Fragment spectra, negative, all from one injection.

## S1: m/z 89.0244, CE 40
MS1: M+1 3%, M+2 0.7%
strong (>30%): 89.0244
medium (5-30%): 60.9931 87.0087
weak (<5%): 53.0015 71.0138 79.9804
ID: Tentatively Dihydroxyacetone, O=C(CO)CO or a related isomer (C3H6O3, [M-H]-). Likely class: Organooxygen compounds. Retention 880 s.
Chance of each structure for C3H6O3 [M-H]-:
  Dihydroxyacetone, O=C(CO)CO, p=48%
  Lactic acid, CC(O)C(=O)O, p=9%
  Glyceraldehyde, O=CC(O)CO, p=7%
  not listed, p=36%
Peaks:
  89.0244 = C3H5O3- (precursor)
  71.0138 = C3H3O2- loss of H2O
  60.9931 = CHO3- loss of C2H4

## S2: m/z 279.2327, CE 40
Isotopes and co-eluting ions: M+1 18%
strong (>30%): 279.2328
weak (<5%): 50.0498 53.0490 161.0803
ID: Ion formula probably C18H31O2-. Retention 897 s.

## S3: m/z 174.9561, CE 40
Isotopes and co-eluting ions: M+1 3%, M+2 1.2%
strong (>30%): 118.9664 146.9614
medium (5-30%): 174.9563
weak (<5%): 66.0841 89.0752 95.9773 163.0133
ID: Reads as inorganic or metal-containing ion. Retention 891 s.

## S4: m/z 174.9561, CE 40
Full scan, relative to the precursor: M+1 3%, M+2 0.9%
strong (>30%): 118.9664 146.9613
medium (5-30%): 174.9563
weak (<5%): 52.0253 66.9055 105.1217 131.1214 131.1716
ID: Reads as inorganic or metal-containing ion. Retention 885 s.

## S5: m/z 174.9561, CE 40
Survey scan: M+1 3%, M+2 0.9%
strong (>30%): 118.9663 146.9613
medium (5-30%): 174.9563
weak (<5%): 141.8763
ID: Reads as calcium adduct ion (CaC3H3O6-). This scan alone may not settle the call. Retention 897 s.

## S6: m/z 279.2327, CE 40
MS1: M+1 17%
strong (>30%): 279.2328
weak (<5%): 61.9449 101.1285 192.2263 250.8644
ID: Ion formula probably C18H31O2-. Retention 878 s.

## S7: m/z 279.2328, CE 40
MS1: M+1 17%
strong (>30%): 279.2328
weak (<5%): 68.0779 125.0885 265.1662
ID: Ion formula probably C18H31O2-. Retention 881 s.

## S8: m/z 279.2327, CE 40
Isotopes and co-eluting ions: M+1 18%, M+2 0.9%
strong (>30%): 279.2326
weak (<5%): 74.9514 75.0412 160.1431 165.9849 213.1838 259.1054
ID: Ion formula probably C18H31O2-. Retention 891 s.

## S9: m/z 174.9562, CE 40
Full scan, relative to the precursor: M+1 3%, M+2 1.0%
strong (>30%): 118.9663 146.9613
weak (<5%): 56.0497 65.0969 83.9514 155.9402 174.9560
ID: Reads as calcium adduct ion (CaC3H3O6-). This scan alone may not settle the call. Retention 888 s.

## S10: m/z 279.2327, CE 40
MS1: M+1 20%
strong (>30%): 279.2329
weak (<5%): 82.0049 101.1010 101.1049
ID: Ion formula probably C18H31O2-. Retention 900 s.

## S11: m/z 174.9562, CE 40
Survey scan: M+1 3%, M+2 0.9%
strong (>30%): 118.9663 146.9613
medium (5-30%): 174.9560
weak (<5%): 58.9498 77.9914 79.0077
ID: Reads as inorganic or metal-containing ion. Retention 882 s.

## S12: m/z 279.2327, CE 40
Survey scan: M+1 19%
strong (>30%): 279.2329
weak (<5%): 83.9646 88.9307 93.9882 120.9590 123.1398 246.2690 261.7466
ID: Ion formula probably C18H31O2-. Retention 894 s.

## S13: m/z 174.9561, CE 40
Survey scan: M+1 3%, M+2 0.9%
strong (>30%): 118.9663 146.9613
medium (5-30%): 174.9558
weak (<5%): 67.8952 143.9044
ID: Reads as inorganic or metal-containing ion. Retention 879 s.

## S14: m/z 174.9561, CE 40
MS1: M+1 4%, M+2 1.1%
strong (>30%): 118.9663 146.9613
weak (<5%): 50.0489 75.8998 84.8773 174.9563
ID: Reads as inorganic or metal-containing ion. Retention 894 s.

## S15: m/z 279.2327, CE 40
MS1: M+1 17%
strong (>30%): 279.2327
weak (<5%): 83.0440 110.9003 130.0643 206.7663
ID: Ion formula probably C18H31O2-. Retention 884 s.

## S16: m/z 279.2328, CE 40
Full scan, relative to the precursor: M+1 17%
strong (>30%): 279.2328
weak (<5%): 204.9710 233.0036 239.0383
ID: Ion formula probably C18H31O2-. Retention 888 s.

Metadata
Sample origin: Mus musculus
Mass spectrometer: Thermo Q Exactive HF hybrid Orbitrap
Sample metadata: treatment: cold exposure 4 C; material: brown adipose tissue; genotype: wild type; method: negative mode, BEH C18; time: 2 days
Title: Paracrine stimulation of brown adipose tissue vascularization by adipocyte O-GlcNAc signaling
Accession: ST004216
